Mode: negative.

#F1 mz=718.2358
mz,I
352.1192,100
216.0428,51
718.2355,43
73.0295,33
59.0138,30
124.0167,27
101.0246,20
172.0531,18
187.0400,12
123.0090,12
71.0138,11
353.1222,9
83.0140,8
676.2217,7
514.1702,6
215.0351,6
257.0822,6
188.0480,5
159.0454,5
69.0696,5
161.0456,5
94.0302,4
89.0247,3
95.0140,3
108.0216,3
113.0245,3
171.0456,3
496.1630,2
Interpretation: Ion formula probably C34H40NO16-. Collision energy 27.5.
Peaks: 59.0138 C2H3O2- | 71.0138 C3H3O2- | 73.0295 C3H5O2- | 83.0140 C4H3O2- | 101.0246 C4H5O3- | 124.0167 C6H4O3-• | 159.0454 C10H7O2- | 161.0456 C6H9O5- | 172.0531 C11H8O2-• | 187.0400 C11H7O3- | 215.0351 C12H7O4- | 216.0428 C12H8O4-• | 257.0822 C15H13O4- | 352.1192 C20H18NO5- | 718.2355 precursor

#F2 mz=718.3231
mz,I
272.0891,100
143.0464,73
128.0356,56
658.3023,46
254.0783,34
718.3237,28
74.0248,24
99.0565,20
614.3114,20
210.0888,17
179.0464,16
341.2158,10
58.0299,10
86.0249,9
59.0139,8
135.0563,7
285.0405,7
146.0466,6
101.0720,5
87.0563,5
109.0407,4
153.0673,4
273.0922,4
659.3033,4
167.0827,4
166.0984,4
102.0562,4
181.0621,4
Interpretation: Ion formula probably C32H52N3O13S-. Likely class: Carboxylic acids and derivatives. Collision energy 27.5.
Peaks: 58.0299 C2H4NO- | 59.0139 C2H3O2- | 74.0248 C2H4NO2- | 86.0249 C3H4NO2- | 87.0563 C3H7N2O- | 99.0565 C4H7N2O- | 101.0720 C4H9N2O- | 109.0407 C5H5N2O- | 128.0356 C5H6NO3- | 135.0563 C7H7N2O- | 143.0464 C5H7N2O3- | 146.0466 C5H8NO4- | 153.0673 C7H9N2O2- | 179.0464 C8H7N2O3- | 210.0888 C9H12N3O3- | 254.0783 C10H12N3O5- | 272.0891 C10H14N3O6- | 341.2158 C19H33O3S- | 614.3114 C29H48N3O9S- | 658.3023 C30H48N3O11S- loss of C2H4O2 | 718.3237 precursor

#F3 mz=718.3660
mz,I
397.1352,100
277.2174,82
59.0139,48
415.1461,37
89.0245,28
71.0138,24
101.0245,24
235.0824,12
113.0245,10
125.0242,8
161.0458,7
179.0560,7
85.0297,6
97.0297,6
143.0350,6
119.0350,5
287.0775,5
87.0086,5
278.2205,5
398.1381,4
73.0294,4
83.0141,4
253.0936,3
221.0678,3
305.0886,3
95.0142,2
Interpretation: Formula candidates: C34H56NO15- 0.89. If C34H56NO15-: fragments: 415.1461 C15H27O13-, 397.1352 C15H25O12-, 287.0775 C12H15O8-, 277.2174 C18H29O2-, 235.0824 C9H15O7-, 179.0560 C6H11O6-, 161.0458 C6H9O5-, 143.0350 C6H7O4-, 125.0242 C6H5O3-, 119.0350 C4H7O4-, 113.0245 C5H5O3-, 101.0245 C4H5O3-, 97.0297 C5H5O2-, 89.0245 C3H5O3-, 87.0086 C3H3O3-, 85.0297 C4H5O2-, 73.0294 C3H5O2-, 71.0138 C3H3O2-, 59.0139 C2H3O2-. Collision energy 27.5.

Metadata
Species named by the depositors: Scutellaria barbata
Mass spectrometer: Q Exactive
Dataset: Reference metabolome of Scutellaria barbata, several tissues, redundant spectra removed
